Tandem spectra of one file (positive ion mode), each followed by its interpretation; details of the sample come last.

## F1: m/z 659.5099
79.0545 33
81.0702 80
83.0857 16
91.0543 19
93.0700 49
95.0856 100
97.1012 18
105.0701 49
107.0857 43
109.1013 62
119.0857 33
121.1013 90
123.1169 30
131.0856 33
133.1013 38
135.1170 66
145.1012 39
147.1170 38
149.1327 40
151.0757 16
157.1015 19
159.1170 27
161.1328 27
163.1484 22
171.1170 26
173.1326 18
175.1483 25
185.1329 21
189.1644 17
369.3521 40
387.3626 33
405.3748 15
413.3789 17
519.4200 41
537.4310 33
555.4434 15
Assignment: Fragments with one fitting formula: 173.1326 C13H17+, 171.1170 C13H15+, 163.1484 C12H19+, 161.1328 C12H17+, 159.1170 C12H15+, 157.1015 C12H13+, 151.0757 C9H11O2+, 149.1327 C11H17+, 147.1170 C11H15+, 145.1012 C11H13+, 135.1170 C10H15+, 133.1013 C10H13+, 131.0856 C10H11+, 123.1169 C9H15+, 121.1013 C9H13+, 119.0857 C9H11+, 109.1013 C8H13+, 107.0857 C8H11+, 105.0701 C8H9+, 97.1012 C7H13+, 95.0856 C7H11+, 93.0700 C7H9+, 91.0543 C7H7+, 83.0857 C6H11+, 81.0702 C6H9+, 79.0545 C6H7+. Commonly read as 91.0543 (benzyl or tropylium), though other structures fit. No formula scored well. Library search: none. Retention time: 9.1 min.

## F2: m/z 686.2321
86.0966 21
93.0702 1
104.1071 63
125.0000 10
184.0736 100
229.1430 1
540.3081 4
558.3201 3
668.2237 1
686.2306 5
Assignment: Fragments with one fitting formula: 104.1071 C5H14NO+, 86.0966 C5H12N+. Commonly read as 104.1071 (choline), though other structures fit. No formula scored well. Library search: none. Retention time: 9.1 min.

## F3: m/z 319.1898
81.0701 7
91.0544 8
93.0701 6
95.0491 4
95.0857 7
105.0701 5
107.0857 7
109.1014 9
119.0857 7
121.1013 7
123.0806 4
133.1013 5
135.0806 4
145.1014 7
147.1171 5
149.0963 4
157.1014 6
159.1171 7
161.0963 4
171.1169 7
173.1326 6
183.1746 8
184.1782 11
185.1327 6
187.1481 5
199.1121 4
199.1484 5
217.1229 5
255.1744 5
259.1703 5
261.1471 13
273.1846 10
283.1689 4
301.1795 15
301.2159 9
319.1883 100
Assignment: Losses from the precursor: H2O to 301.1795, CH2O2 to 273.1846, C5H8O4 to 187.1481, C6H10O4 to 173.1326. Fragments with one fitting formula: 173.1326 C13H17+, 171.1169 C13H15+, 159.1171 C12H15+, 157.1014 C12H13+, 149.0963 C10H13O+, 147.1171 C11H15+, 145.1014 C11H13+, 135.0806 C9H11O+, 133.1013 C10H13+, 123.0806 C8H11O+, 121.1013 C9H13+, 119.0857 C9H11+, 109.1014 C8H13+, 107.0857 C8H11+, 105.0701 C8H9+, 95.0857 C7H11+, 95.0491 C6H7O+, 93.0701 C7H9+, 91.0544 C7H7+, 81.0701 C6H9+. Commonly read as 91.0544 (benzyl or tropylium), though other structures fit. No formula scored well. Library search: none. Retention time: 9.2 min.

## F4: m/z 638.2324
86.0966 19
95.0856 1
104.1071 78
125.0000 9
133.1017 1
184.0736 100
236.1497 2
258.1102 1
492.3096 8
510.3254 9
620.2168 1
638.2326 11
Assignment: Fragments with one fitting formula: 104.1071 C5H14NO+, 86.0966 C5H12N+. Commonly read as 104.1071 (choline), though other structures fit. Tentative formulas, best first: C30H37N3NaO11+ (score 0.25, explains 82%). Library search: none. Retention time: 9.2 min.

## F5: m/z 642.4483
81.0702 4 [C6H9+]
84.0810 3 [C5H10N+]
93.0703 4 [C7H9+]
95.0494 3 [C6H7O+]
95.0857 8 [C7H11+]
98.0966 11 [C6H12N+]
105.0702 3 [C8H9+]
107.0858 6 [C8H11+]
109.0651 4 [C7H9O+]
109.1014 4 [C8H13+]
114.0915 3 [C6H12NO+]
119.0858 5 [C9H11+]
121.1011 6 [C9H13+]
122.0970 4 [C8H12N+]
124.0759 5 [C7H10NO+]
124.1125 4 [C8H14N+]
133.1012 3 [C10H13+]
138.0917 4 [C8H12NO+]
148.1118 6 [C10H14N+]
150.1284 6 [C10H16N+]
159.1172 4 [C12H15+]
162.1277 6 [C11H16N+]
164.1437 14 [C11H18N+]
166.1229 13 [C10H16NO+]
175.1126 3 [C12H15O+]
184.0737 11 [C9H12O4+•]
204.1390 4 [C13H18NO+]
215.1284 5 [C11H19O4+]
241.1809 3 [C14H25O3+]
272.2015 12 [C18H26NO+]
290.2124 6 [C18H28NO2+]
333.1672 9
334.1722 3
606.4282 14 [C37H56N3O4+]
624.4380 43 [C37H58N3O5+]
642.4502 100 [C37H60N3O6+ (precursor)]
Assignment: Ion formula probably C37H60N3O6+. (p = 0.54). Retention time: 9.2 min.

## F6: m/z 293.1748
83.0493 2
93.0700 1
97.0650 1
107.0492 1
107.0857 1
109.0286 1
111.0442 9 [C6H7O2+]
111.0805 2
119.0858 1
121.1013 2
125.0236 1
125.0598 4
127.0754 1
135.0441 2
139.0390 2
139.0754 2
145.1013 1
149.0962 3
153.0548 17 [C8H9O3+]
163.0390 4 [C9H7O3+]
163.1118 4
167.1069 1
177.0914 2
181.0497 31 [C9H9O4+]
181.1224 6 [C11H17O2+]
191.1068 23 [C12H15O2+]
195.1018 6 [C11H15O3+]
195.1384 2
209.1175 78 [C12H17O3+]
219.1019 12 [C13H15O3+]
237.1124 100 [C13H17O4+]
265.1799 5 [C16H25O3+]
293.1755 5 [C17H25O4+ (precursor)]
Assignment: Likely formula C17H24O4 ([M+H]+, ion C17H25O4+). (p = 0.84). Retention time: 9.2 min.

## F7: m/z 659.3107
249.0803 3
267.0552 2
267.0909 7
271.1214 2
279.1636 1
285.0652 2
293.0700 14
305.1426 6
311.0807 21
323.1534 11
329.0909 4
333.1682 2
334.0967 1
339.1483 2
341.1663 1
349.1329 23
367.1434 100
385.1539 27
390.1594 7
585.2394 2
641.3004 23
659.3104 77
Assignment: Losses from the precursor: H2O to 641.3004. Tentative formulas, best first: C33H47N4O8S+ (score 0.10, explains 100%). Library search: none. Retention time: 9.2 min.

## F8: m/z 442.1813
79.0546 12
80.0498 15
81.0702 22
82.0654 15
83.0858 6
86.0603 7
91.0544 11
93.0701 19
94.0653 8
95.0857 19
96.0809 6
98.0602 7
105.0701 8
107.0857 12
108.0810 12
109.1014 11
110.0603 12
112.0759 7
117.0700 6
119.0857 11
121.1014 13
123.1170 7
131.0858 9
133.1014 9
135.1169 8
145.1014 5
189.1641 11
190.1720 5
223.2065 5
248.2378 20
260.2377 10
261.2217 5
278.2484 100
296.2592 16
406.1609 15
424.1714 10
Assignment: Losses from the precursor: 2 H2O to 406.1609. Fragments with one fitting formula: 145.1014 C11H13+, 135.1169 C10H15+, 133.1014 C10H13+, 131.0858 C10H11+, 123.1170 C9H15+, 121.1014 C9H13+, 119.0857 C9H11+, 117.0700 C9H9+, 112.0759 C6H10NO+, 110.0603 C6H8NO+, 109.1014 C8H13+, 108.0810 C7H10N+, 107.0857 C8H11+, 105.0701 C8H9+, 98.0602 C5H8NO+, 96.0809 C6H10N+, 95.0857 C7H11+, 94.0653 C6H8N+, 93.0701 C7H9+, 91.0544 C7H7+, 86.0603 C4H8NO+, 83.0858 C6H11+, 82.0654 C5H8N+, 81.0702 C6H9+, 80.0498 C5H6N+, 79.0546 C6H7+. Tentative formulas, best first: C21H33NO5PS+ (score 0.18, explains 95%). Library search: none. Retention time: 9.3 min.

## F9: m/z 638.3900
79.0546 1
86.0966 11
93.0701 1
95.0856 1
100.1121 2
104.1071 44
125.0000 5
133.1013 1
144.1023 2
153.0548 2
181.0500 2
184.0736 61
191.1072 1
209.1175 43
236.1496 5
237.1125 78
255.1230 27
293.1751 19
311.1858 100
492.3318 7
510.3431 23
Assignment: Tentative formulas, best first: C34H56NO10+ (score 0.79, explains 97%). Assuming C34H56NO10+: fragment formulas: 510.3431 C28H48NO7+, 492.3318 C28H46NO6+, 311.1858 C17H27O5+, 293.1751 C17H25O4+, 255.1230 C13H19O5+, 237.1125 C13H17O4+, 236.1496 C10H22NO5+, 209.1175 C12H17O3+. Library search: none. Retention time: 9.3 min.

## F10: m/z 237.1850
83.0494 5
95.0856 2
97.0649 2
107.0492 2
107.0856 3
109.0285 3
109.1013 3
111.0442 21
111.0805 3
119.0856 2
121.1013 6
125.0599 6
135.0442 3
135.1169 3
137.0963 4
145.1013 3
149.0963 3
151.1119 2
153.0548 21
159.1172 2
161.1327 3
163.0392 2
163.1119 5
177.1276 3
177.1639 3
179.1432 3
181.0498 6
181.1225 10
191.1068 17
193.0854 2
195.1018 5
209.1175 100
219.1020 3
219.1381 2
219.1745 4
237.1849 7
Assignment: Likely formula C15H24O2 ([M+H]+, ion C15H25O2+). Some main peaks are unassigned, so the spectrum may be mixed. Retention time: 9.3 min.

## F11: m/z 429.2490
79.0545 10 [C6H7+]
81.0701 16 [C6H9+]
83.0494 3
83.0858 22 [C6H11+]
84.0811 2
91.0544 3
93.0700 10 [C7H9+]
95.0857 10 [C7H11+]
97.1013 79 [C7H13+]
105.0701 2
107.0857 33 [C8H11+]
109.1014 11 [C8H13+]
111.0807 5 [C7H11O+]
119.0855 2
121.1014 6 [C9H13+]
123.1171 5 [C9H15+]
125.0963 100 [C8H13O+]
133.1013 3
135.0806 18 [C9H11O+]
135.1169 6 [C10H15+]
138.1277 5
140.1436 4
143.1070 4 [C8H15O2+]
145.1015 3
149.1329 7 [C11H17+]
153.0912 15 [C9H13O2+]
157.1226 3
159.1173 2
171.1021 9 [C9H15O3+]
189.1123 37 [C9H17O4+]
203.1279 28 [C10H19O4+]
208.2063 10
227.1278 32 [C12H19O4+]
276.2691 28
397.2249 3
429.2433 37
Assignment: Ion formula probably C22H37O8+. (p = 0.89). Retention time: 9.3 min.

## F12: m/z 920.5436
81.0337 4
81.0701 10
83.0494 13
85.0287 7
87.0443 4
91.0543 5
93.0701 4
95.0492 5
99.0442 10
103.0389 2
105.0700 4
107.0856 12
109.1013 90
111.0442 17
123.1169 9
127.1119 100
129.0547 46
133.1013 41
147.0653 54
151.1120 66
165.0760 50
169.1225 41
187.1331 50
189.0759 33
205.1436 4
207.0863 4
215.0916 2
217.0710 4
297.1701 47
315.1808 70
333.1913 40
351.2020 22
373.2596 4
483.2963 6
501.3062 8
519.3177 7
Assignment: Fragments with one fitting formula: 169.1225 C10H17O2+, 165.0760 C6H13O5+, 151.1120 C10H15O+, 147.0653 C6H11O4+, 133.1013 C10H13+, 129.0547 C6H9O3+, 127.1119 C8H15O+, 123.1169 C9H15+, 111.0442 C6H7O2+, 109.1013 C8H13+, 107.0856 C8H11+, 99.0442 C5H7O2+, 91.0543 C7H7+, 85.0287 C4H5O2+, 83.0494 C5H7O+, 81.0701 C6H9+. No formula scored well. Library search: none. Retention time: 9.4 min.

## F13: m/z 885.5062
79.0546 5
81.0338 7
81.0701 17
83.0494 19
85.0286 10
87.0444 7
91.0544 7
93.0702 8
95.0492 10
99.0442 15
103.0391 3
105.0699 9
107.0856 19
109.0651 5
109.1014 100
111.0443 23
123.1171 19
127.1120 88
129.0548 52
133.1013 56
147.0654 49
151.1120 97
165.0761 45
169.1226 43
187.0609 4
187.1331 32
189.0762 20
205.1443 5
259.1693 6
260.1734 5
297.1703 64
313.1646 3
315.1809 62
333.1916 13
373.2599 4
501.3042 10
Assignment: Fragments with one fitting formula: 169.1226 C10H17O2+, 165.0761 C6H13O5+, 151.1120 C10H15O+, 147.0654 C6H11O4+, 133.1013 C10H13+, 129.0548 C6H9O3+, 127.1120 C8H15O+, 123.1171 C9H15+, 111.0443 C6H7O2+, 109.1014 C8H13+, 109.0651 C7H9O+, 107.0856 C8H11+, 105.0699 C8H9+, 99.0442 C5H7O2+, 95.0492 C6H7O+, 93.0702 C7H9+, 91.0544 C7H7+, 87.0444 C4H7O2+, 85.0286 C4H5O2+, 83.0494 C5H7O+, 81.0701 C6H9+, 81.0338 C5H5O+. No formula scored well. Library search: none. Retention time: 9.4 min.

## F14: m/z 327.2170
79.0545 13 [C6H7+]
81.0702 28 [C6H9+]
83.0495 9 [C5H7O+]
83.0858 37 [C6H11+]
89.0598 24
93.0700 21 [C7H9+]
95.0856 23 [C7H11+]
97.0650 13 [C6H9O+]
97.1013 84 [C7H13+]
98.9843 81
105.0699 9 [C8H9+]
107.0857 32 [C8H11+]
109.0648 8 [C7H9O+]
109.1012 16 [C8H13+]
111.0806 14 [C7H11O+]
119.0857 14 [C9H11+]
121.1013 26 [C9H13+]
123.0804 13 [C8H11O+]
125.0963 100 [C8H13O+]
133.0860 10
133.1013 12 [C10H13+]
135.0807 15 [C9H11O+]
135.1171 11 [C10H15+]
139.1118 25 [C9H15O+]
153.0913 29 [C9H13O2+]
157.1013 8 [C12H13+]
159.1173 9 [C12H15+]
165.0915 8 [C10H13O2+]
171.1018 13 [C9H15O3+]
171.1172 9 [C13H15+]
174.9924 11
175.0967 10 [C8H15O4+]
189.1123 94 [C9H17O4+]
281.1537 10
309.1862 13
327.2155 22 [C18H31O5+ (precursor)]
Assignment: Ion formula probably C18H31O5+. (p = 0.82). Retention time: 9.4 min.

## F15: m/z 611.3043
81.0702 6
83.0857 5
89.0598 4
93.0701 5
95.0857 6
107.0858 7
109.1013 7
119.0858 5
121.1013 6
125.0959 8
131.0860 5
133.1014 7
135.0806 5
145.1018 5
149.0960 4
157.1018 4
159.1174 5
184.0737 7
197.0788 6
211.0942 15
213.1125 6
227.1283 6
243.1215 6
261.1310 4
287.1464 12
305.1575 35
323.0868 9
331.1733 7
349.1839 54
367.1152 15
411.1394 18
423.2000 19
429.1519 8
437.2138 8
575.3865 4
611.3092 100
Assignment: Fragments with one fitting formula: 159.1174 C12H15+, 157.1018 C12H13+, 149.0960 C10H13O+, 145.1018 C11H13+, 135.0806 C9H11O+, 133.1014 C10H13+, 131.0860 C10H11+, 125.0959 C8H13O+, 121.1013 C9H13+, 119.0858 C9H11+, 109.1013 C8H13+, 107.0858 C8H11+, 95.0857 C7H11+, 93.0701 C7H9+, 89.0598 C4H9O2+, 83.0857 C6H11+, 81.0702 C6H9+. No formula scored well. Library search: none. Retention time: 9.5 min.

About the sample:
Source given for the study: environmental samples
MS platform: Q Exactive
Study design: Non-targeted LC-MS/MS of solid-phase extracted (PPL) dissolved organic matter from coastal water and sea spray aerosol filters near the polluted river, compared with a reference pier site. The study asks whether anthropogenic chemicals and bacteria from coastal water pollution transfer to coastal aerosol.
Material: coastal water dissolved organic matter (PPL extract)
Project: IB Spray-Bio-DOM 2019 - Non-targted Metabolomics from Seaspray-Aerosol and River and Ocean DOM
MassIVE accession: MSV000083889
